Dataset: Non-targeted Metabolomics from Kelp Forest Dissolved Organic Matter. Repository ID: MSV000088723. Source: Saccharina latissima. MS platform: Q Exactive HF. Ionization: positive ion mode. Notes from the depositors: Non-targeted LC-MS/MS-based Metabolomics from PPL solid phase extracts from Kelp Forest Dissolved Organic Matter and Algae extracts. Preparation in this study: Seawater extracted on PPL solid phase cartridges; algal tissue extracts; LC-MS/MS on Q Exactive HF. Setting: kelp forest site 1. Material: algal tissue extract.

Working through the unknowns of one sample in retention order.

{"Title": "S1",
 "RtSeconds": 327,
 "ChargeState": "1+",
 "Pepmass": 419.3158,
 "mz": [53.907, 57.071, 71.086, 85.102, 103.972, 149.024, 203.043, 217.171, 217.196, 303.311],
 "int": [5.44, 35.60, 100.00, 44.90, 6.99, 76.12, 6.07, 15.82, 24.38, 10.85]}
Ion C26H43O4+, likely [M+H]+ of C26H42O4; structure open. Class: Benzene and substituted derivatives. Estimated probability 0.95.
Fragment ions: 217.196: C16H25+; 149.024: C8H5O3+; 85.102: C6H13+; 71.086: C5H11+; 57.071: C4H9+
Ranked candidates for C26H42O4 [M+H]+: Diisononyl phthalate, CC(C)CCCCCCOC(=O)c1ccccc1C(=O)OCCCCCCC(C)C 0.30; Bis(3,5,5-trimethylhexyl) phthalate, CC(CCOC(=O)c1ccccc1C(=O)OCCC(C)CC(C)(C)C)CC(C)(C)C 0.05; bis(2,4-dimethylheptyl) benzene-1,2-dicarboxylate, CCCC(C)CC(C)COC(=O)c1ccccc1C(=O)OCC(C)CC(C)CCC 0.03; other 0.62

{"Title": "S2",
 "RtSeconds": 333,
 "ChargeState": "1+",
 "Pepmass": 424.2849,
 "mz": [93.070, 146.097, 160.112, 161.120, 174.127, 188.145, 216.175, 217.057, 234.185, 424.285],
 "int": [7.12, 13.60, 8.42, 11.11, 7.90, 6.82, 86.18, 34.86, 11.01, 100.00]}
Tentative composition C27H38NO3+. Estimated probability 0.82.
Fragment ions: 424.285: C27H38NO3+ (precursor); 216.175: C15H22N+; 188.145: C13H18N+; 161.120: C11H15N+•; 160.112: C11H14N+; 146.097: C10H12N+; 93.070: C7H9+
Ranked candidates for C27H37NO3 [M+H]+: CCCCCC(COc1ccc(C(=O)OC)cc1)c1ccc2c(c1)N(C)CCC2(C)C 0.10; CCCCCC(COc1ccc(C(=O)O)cc1)c1ccc2c(c1)C(C)(C)CCN2CC 0.06; other 0.84

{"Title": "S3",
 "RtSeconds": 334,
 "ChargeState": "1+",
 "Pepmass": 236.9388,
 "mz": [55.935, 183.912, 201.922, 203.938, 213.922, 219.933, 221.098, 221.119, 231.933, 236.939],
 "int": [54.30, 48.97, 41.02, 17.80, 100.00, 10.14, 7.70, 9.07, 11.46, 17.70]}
Reads as inorganic or metal-containing ion. Estimated probability 0.80.

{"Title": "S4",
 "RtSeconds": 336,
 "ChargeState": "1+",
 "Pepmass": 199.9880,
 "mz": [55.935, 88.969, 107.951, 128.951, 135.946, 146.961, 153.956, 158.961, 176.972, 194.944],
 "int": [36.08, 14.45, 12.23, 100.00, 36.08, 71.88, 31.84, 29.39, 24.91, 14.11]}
Reads as inorganic or metal-containing ion. Estimated probability 0.80.

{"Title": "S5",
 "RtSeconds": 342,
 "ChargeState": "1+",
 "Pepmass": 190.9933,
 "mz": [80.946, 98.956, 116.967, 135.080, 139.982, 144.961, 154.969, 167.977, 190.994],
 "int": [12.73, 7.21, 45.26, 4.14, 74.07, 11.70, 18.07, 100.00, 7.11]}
Reads as inorganic or metal-containing ion. Estimated probability 0.80.

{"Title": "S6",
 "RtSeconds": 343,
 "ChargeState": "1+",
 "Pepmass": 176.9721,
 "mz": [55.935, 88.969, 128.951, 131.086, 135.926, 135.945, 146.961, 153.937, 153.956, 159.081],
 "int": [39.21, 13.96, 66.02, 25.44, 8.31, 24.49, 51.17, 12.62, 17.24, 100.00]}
Reads as inorganic or metal-containing ion. Estimated probability 0.80.

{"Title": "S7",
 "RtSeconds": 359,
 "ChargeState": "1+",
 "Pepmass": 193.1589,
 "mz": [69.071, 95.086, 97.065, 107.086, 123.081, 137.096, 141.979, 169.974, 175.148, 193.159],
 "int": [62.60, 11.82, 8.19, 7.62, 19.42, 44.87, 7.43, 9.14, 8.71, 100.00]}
Tentatively Ionone, CC(=O)C=CC1C(C)=CCCC1(C)C (C13H20O, [M+H]+). Estimated probability 0.56.
Fragment ions: 193.159: C13H21O+ (precursor); 175.148: C13H19+; 137.096: C9H13O+; 123.081: C8H11O+; 107.086: C8H11+; 97.065: C6H9O+; 95.086: C7H11+; 69.071: C5H9+
Ranked candidates for C13H20O [M+H]+: Ionone, CC(=O)C=CC1C(C)=CCCC1(C)C 0.56; Cycloionone, CC1=CC=C2C(C)(C)CCCC2(C)O1 0.06; other 0.38

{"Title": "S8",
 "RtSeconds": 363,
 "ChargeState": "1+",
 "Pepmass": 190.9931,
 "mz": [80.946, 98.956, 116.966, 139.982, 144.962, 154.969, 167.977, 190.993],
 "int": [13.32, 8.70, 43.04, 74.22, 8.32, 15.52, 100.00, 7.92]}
Reads as inorganic or metal-containing ion. Estimated probability 0.80.

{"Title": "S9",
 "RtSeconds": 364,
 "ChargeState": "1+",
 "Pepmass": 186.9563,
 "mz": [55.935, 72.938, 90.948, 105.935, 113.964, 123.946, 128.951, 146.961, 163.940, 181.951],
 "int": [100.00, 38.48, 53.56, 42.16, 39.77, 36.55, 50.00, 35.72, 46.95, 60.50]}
Reads as inorganic or metal-containing ion. Estimated probability 0.80.

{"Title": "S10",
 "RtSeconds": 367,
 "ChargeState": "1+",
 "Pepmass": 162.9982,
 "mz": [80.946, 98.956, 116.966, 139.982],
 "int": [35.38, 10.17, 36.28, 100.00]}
Reads as inorganic or metal-containing ion. Estimated probability 0.80.

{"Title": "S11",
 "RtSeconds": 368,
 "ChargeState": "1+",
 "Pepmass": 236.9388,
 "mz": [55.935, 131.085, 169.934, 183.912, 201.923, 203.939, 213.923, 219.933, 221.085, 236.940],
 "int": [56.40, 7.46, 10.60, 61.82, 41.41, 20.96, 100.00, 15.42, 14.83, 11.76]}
Reads as inorganic or metal-containing ion. Estimated probability 0.80.

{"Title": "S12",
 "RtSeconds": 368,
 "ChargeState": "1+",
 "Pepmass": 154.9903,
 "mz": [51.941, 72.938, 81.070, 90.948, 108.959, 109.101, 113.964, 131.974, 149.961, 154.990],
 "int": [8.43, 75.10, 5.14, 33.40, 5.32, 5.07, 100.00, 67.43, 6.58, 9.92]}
Reads as inorganic or metal-containing ion. Estimated probability 0.80.

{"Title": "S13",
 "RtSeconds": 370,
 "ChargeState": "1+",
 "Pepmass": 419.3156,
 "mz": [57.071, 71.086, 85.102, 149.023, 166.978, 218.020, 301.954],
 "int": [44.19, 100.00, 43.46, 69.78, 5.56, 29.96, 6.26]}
Ion C26H43O4+, likely [M+H]+ of C26H42O4; structure open. Class: Benzene and substituted derivatives. Estimated probability 0.96.
Fragment ions: 149.023: C8H5O3+; 85.102: C6H13+; 71.086: C5H11+; 57.071: C4H9+
Ranked candidates for C26H42O4 [M+H]+: Diisononyl phthalate, CC(C)CCCCCCOC(=O)c1ccccc1C(=O)OCCCCCCC(C)C 0.30; Bis(3,5,5-trimethylhexyl) phthalate, CC(CCOC(=O)c1ccccc1C(=O)OCCC(C)CC(C)(C)C)CC(C)(C)C 0.05; bis(2,4-dimethylheptyl) benzene-1,2-dicarboxylate, CCCC(C)CC(C)COC(=O)c1ccccc1C(=O)OCC(C)CC(C)CCC 0.03; other 0.62

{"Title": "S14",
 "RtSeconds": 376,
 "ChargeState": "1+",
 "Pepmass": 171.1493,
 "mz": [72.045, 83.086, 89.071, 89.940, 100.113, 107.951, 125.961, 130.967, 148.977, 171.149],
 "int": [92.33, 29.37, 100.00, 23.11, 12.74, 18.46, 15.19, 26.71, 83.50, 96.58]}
Tentatively 3-Cyclohexyl-1,1-dimethylurea, CN(C)C(=O)NC1CCCCC1 or a related isomer (C9H18N2O, [M+H]+). Estimated probability 0.57.
Fragment ions: 171.149: C9H19N2O+ (precursor); 100.113: C6H14N+; 89.071: C3H9N2O+; 83.086: C6H11+; 72.045: C3H6NO+
Ranked candidates for C9H18N2O [M+H]+: 3-Cyclohexyl-1,1-dimethylurea, CN(C)C(=O)NC1CCCCC1 0.48; other 0.52

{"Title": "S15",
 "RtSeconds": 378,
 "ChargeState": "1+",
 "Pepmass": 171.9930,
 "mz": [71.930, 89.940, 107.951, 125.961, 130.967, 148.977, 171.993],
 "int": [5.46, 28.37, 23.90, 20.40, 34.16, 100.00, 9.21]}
Reads as inorganic or metal-containing ion. Estimated probability 0.80.

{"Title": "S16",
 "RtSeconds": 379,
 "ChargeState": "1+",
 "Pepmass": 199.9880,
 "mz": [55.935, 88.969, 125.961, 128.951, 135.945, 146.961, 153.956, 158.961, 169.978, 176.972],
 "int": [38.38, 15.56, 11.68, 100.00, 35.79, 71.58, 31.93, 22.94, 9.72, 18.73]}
Reads as inorganic or metal-containing ion. Estimated probability 0.80.

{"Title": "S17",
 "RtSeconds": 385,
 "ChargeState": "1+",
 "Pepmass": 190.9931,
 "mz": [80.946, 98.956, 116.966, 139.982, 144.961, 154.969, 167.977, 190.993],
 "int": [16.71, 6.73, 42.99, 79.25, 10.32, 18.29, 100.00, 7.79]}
Reads as inorganic or metal-containing ion. Estimated probability 0.80.

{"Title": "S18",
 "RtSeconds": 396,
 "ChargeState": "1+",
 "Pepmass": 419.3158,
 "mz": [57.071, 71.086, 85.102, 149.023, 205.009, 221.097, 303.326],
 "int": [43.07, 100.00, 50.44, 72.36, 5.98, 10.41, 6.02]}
Ion C26H43O4+, likely [M+H]+ of C26H42O4; structure open. Class: Benzene and substituted derivatives. Estimated probability 0.97.
Fragment ions: 149.023: C8H5O3+; 85.102: C6H13+; 71.086: C5H11+; 57.071: C4H9+
Ranked candidates for C26H42O4 [M+H]+: Diisononyl phthalate, CC(C)CCCCCCOC(=O)c1ccccc1C(=O)OCCCCCCC(C)C 0.30; Bis(3,5,5-trimethylhexyl) phthalate, CC(CCOC(=O)c1ccccc1C(=O)OCCC(C)CC(C)(C)C)CC(C)(C)C 0.05; bis(2,4-dimethylheptyl) benzene-1,2-dicarboxylate, CCCC(C)CC(C)COC(=O)c1ccccc1C(=O)OCC(C)CC(C)CCC 0.03; other 0.62

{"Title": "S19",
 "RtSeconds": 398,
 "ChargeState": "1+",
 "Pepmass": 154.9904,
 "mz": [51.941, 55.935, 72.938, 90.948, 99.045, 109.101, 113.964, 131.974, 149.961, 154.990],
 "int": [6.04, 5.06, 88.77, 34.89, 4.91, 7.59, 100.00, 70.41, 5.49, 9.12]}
Reads as inorganic or metal-containing ion. Estimated probability 0.80.

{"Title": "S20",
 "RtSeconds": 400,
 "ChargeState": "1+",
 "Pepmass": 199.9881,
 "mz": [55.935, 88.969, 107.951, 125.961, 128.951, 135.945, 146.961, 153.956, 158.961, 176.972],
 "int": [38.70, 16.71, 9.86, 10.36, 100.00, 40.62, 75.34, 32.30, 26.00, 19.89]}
Reads as inorganic or metal-containing ion. Estimated probability 0.80.

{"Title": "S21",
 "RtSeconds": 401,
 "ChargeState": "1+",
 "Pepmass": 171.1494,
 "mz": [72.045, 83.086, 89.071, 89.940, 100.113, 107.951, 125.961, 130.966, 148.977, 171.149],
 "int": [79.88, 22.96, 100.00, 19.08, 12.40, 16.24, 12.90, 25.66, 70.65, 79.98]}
Tentatively 3-Cyclohexyl-1,1-dimethylurea, CN(C)C(=O)NC1CCCCC1 (C9H18N2O, [M+H]+). Estimated probability 0.59.
Fragment ions: 171.149: C9H19N2O+ (precursor); 100.113: C6H14N+; 89.071: C3H9N2O+; 83.086: C6H11+; 72.045: C3H6NO+
Ranked candidates for C9H18N2O [M+H]+: 3-Cyclohexyl-1,1-dimethylurea, CN(C)C(=O)NC1CCCCC1 0.59; other 0.41

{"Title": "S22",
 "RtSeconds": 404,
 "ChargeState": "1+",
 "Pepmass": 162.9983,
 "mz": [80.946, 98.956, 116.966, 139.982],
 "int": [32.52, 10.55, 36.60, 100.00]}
Reads as inorganic or metal-containing ion. Estimated probability 0.80.

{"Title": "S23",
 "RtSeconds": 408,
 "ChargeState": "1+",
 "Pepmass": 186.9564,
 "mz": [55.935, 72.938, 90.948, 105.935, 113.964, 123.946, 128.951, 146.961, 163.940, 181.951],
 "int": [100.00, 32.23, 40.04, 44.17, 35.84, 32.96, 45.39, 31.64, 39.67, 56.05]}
Reads as inorganic or metal-containing ion. Estimated probability 0.80.

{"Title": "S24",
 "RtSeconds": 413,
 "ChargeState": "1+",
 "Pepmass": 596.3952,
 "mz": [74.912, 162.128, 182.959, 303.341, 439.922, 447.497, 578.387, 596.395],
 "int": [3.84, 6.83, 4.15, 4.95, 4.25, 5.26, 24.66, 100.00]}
Composition C36H54NO6+; not identified further. This scan alone may not settle the call. Estimated probability 0.94.
Fragment ions: 596.395: C36H54NO6+ (precursor); 578.387: C36H52NO5+; 162.128: C11H16N+

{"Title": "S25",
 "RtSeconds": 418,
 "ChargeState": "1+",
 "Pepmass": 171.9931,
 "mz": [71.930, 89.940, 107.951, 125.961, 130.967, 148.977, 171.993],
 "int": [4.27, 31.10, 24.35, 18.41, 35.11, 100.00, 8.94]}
Reads as inorganic or metal-containing ion. Estimated probability 0.80.

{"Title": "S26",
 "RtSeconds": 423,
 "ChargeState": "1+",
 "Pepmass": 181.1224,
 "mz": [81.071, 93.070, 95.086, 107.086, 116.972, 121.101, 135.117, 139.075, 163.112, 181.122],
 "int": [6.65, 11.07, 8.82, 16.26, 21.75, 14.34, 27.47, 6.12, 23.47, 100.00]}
Likely Dihydroactinidiolide, CC1(C)CCCC2(C)OC(=O)C=C12 (C11H16O2, [M+H]+). Class: Benzofurans. Estimated probability 0.81.
Fragment ions: 181.122: C11H17O2+ (precursor); 163.112: C11H15O+; 139.075: C8H11O2+; 135.117: C10H15+; 121.101: C9H13+; 107.086: C8H11+; 95.086: C7H11+; 93.070: C7H9+; 81.071: C6H9+
Ranked candidates for C11H16O2 [M+H]+: Dihydroactinidiolide, CC1(C)CCCC2(C)OC(=O)C=C12 0.81; other 0.19

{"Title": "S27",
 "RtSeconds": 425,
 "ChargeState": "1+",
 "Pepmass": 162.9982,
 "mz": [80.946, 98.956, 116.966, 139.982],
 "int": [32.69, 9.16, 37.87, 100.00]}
Reads as inorganic or metal-containing ion. Estimated probability 0.80.

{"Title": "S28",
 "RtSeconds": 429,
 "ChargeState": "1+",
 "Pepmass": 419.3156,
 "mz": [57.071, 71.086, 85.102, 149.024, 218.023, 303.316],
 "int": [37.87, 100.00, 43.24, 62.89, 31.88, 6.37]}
Ion C26H43O4+, likely [M+H]+ of C26H42O4; structure open. Estimated probability 0.96.
Fragment ions: 149.024: C8H5O3+; 85.102: C6H13+; 71.086: C5H11+; 57.071: C4H9+
Ranked candidates for C26H42O4 [M+H]+: Diisononyl phthalate, CC(C)CCCCCCOC(=O)c1ccccc1C(=O)OCCCCCCC(C)C 0.30; Bis(3,5,5-trimethylhexyl) phthalate, CC(CCOC(=O)c1ccccc1C(=O)OCCC(C)CC(C)(C)C)CC(C)(C)C 0.05; bis(2,4-dimethylheptyl) benzene-1,2-dicarboxylate, CCCC(C)CC(C)COC(=O)c1ccccc1C(=O)OCC(C)CC(C)CCC 0.03; other 0.62

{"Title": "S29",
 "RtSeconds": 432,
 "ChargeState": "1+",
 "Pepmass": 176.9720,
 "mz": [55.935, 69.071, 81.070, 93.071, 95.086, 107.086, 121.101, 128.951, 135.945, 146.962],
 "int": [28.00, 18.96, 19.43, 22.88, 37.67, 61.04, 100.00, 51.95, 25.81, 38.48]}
Reads as inorganic or metal-containing ion. This scan alone may not settle the call. Estimated probability 0.78.

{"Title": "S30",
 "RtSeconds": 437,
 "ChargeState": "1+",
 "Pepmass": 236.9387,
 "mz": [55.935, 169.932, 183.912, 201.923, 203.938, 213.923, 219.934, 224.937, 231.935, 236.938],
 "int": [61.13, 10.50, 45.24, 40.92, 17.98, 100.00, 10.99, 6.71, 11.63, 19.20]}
Reads as inorganic or metal-containing ion. Estimated probability 0.80.

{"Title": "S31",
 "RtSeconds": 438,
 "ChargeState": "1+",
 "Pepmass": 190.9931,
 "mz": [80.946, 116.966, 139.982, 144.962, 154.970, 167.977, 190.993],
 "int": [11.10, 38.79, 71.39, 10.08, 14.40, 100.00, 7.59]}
Reads as inorganic or metal-containing ion. Estimated probability 0.80.

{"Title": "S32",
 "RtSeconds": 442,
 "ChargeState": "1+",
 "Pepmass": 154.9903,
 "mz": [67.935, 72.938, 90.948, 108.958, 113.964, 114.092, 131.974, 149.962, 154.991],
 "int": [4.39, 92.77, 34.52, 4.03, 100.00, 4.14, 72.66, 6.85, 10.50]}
Reads as inorganic or metal-containing ion. Estimated probability 0.80.

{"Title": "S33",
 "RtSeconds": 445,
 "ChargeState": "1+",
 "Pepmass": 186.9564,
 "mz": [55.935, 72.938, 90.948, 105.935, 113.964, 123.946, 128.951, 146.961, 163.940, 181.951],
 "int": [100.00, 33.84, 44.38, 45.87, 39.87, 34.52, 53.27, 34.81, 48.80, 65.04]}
Reads as inorganic or metal-containing ion. Estimated probability 0.80.

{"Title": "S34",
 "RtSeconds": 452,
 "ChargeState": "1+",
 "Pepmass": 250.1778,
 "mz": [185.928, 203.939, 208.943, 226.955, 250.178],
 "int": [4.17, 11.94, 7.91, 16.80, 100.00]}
Composition C13H25NNaO2+; not identified further. Another ion of the same compound would help confirm this.
